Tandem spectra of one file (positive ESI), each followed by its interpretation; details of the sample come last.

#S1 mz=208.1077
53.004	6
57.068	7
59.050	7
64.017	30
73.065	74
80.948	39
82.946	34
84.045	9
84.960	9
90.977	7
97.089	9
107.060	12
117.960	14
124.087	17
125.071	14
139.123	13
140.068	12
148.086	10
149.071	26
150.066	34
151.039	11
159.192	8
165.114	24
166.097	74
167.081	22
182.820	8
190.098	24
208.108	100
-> Ion formula probably C10H14N3O2+. Retention 7.1 min.
Assigned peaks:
  208.108: C10H14N3O2+ precursor
  190.098: C10H12N3O+ (H2O lost)
  167.081: C8H11N2O2+ (C2H3N lost)
  166.097: C8H12N3O+ (C2H2O lost)
  150.066: C7H8N3O+ (C3H6O lost)
  149.071: C8H9N2O+ (C2H5NO lost)
  148.086: C8H10N3+ (C2H4O2 lost)
  125.071: C6H9N2O+ (C4H5NO lost)
  124.087: C6H10N3+ (C4H4O2 lost)
  107.060: C6H7N2+ (C4H7NO2 lost)
  84.045: C4H6NO+ (C6H8N2O lost)
  73.065: C4H9O+ (C6H5N3O lost)
  59.050: C3H7O+ (C7H7N3O lost)

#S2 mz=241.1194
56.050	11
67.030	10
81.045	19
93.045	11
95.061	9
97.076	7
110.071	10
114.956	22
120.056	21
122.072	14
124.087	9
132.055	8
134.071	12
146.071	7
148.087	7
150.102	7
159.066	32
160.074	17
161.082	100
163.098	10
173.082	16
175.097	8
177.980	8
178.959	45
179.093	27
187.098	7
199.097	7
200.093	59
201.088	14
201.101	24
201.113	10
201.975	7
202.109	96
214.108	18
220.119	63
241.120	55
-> Losses from the precursor: HCN to 214.108. Small ions: 173.082 C9H9N4+, 161.082 C8H9N4+, 159.066 C8H7N4+, 150.102 C8H12N3+, 148.087 C8H10N3+, 146.071 C8H8N3+, 134.071 C7H8N3+, 132.055 C7H6N3+, 122.072 C6H8N3+, 120.056 C6H6N3+, 97.076 C5H9N2+, 95.061 C5H7N2+, 93.045 C5H5N2+. Formula: undetermined. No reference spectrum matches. Retention 8.0 min.

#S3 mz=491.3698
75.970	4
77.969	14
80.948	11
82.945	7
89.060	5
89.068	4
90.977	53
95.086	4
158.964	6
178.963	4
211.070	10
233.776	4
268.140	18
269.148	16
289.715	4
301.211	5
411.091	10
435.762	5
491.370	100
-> Small ions: 95.086 C7H11+, 89.060 C4H9O2+. Formula: undetermined. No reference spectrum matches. Retention 6.9 min.

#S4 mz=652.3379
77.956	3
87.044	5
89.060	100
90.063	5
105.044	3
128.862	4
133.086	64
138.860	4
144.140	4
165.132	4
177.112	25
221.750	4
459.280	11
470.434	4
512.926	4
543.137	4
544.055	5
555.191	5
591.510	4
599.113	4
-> Candidate ion formulas, none certain: C26H54NO17+, score 0.52. If right, neutral C26H50O17, [M+NH4]+. Under C26H54NO17+: main product ions: 459.280 C20H43O11+, 177.112 C8H17O4+, 133.086 C6H13O3+, 89.060 C4H9O2+, 87.044 C4H7O2+. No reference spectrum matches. Retention 2.5 min.

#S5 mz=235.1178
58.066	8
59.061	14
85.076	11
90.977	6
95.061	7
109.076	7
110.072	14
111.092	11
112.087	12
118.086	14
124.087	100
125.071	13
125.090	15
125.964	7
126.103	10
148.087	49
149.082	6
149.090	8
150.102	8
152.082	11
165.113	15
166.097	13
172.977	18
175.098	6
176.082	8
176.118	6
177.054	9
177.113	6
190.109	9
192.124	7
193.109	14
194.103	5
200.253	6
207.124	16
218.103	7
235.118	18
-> Ion formula probably C11H15N4O2+. Retention 8.3 min.
Assigned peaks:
  235.118: C11H15N4O2+ precursor
  207.124: C10H15N4O+ (CO lost)
  193.109: C9H13N4O+ (C2H2O lost)
  176.118: C10H14N3+ (CHNO2 lost)
  176.082: C9H10N3O+ (C2H5NO lost)
  175.098: C9H11N4+ (C2H4O2 lost)
  166.097: C8H12N3O+ (C3H3NO lost)
  165.113: C8H13N4+ (C3H2O2 lost)
  152.082: C7H10N3O+ (C4H5NO lost)
  150.102: C8H12N3+ (C3H3NO2 lost)
  149.082: C7H9N4+ (C4H6O2 lost)
  148.087: C8H10N3+ (C3H5NO2 lost)
  126.103: C6H12N3+ (C5H3NO2 lost)
  125.071: C6H9N2O+ (C5H6N2O lost)
  124.087: C6H10N3+ (C5H5NO2 lost)
  118.086: C5H12NO2+ (C6H3N3 lost)
  112.087: C5H10N3+ (C6H5NO2 lost)
  111.092: C6H11N2+ (C5H4N2O2 lost)
  110.072: C5H8N3+ (C6H7NO2 lost)
  109.076: C6H9N2+ (C5H6N2O2 lost)
  95.061: C5H7N2+ (C6H8N2O2 lost)
  85.076: C4H9N2+ (C7H6N2O2 lost)
  59.061: C2H7N2+ (C9H8N2O2 lost)
  58.066: C3H8N+ (C8H7N3O2 lost)

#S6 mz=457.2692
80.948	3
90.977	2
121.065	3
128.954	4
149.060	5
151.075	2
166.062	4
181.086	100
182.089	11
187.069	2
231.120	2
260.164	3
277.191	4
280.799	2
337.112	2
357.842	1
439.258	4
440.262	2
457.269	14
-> C26H37N2O5+; most likely C26H36N2O5 as [M+H]+. No structure assigned. Likely class: Benzene and substituted derivatives. Retention 3.7 min.
Assigned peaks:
  457.269: C26H37N2O5+ precursor
  181.086: C10H13O3+
  149.060: C9H9O2+

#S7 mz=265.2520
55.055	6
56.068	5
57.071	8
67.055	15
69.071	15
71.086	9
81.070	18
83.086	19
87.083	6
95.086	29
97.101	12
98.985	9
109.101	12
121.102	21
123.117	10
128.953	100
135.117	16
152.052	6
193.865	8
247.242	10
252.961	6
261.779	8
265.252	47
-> The ion is C18H33O+. Retention 6.6 min.
Assigned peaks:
  265.252: C18H33O+ precursor
  247.242: C18H31+ (H2O lost)
  135.117: C10H15+ (C8H18O lost)
  123.117: C9H15+ (C9H18O lost)
  121.102: C9H13+ (C9H20O lost)
  109.101: C8H13+ (C10H20O lost)
  97.101: C7H13+ (C11H20O lost)
  95.086: C7H11+ (C11H22O lost)
  83.086: C6H11+ (C12H22O lost)
  81.070: C6H9+ (C12H24O lost)
  71.086: C5H11+ (C13H22O lost)
  69.071: C5H9+ (C13H24O lost)
  67.055: C5H7+ (C13H26O lost)
  57.071: C4H9+
  55.055: C4H7+

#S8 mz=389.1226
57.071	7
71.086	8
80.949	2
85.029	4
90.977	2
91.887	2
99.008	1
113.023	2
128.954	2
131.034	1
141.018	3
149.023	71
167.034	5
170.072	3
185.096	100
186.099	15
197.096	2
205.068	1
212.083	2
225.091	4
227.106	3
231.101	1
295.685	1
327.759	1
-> Tentatively Naproxen Glucuronide, COc1ccc2cc(C(C)C(=O)OC3OC(C(=O)O)C(O)C(O)C3O)ccc2c1 or a related isomer (C20H22O9, [M+H-H2O]+). Retention 3.6 min.
Assigned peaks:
  185.096: C13H13O+
  167.034: C8H7O4+
  149.023: C8H5O3+
  85.029: C4H5O2+
  71.086: C5H11+
  57.071: C4H9+
Possible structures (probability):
  Naproxen Glucuronide, COc1ccc2cc(C(C)C(=O)OC3OC(C(=O)O)C(O)C(O)C3O)ccc2c1 as [M+H-H2O]+ (54%)
  COc1ccc2cc(C(C)C(=O)OCC(O)C3OC(=O)C(O)C3=O)ccc2c1 as [M+H]+ (7%)
  COc1cccc2cc(C(C)C(=O)OC3OC(C(=O)O)C(O)C(O)C3O)ccc12 as [M+H-H2O]+ (6%)
  COc1ccc2cc(C(C)C(=O)OC3C(C(=O)O)OC(O)C(O)C3O)ccc2c1 as [M+H-H2O]+ (3%)
  something else (30%)

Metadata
Organism or sample type: Homo sapiens
Instrument: Q Exactive
Material: blood plasma
Data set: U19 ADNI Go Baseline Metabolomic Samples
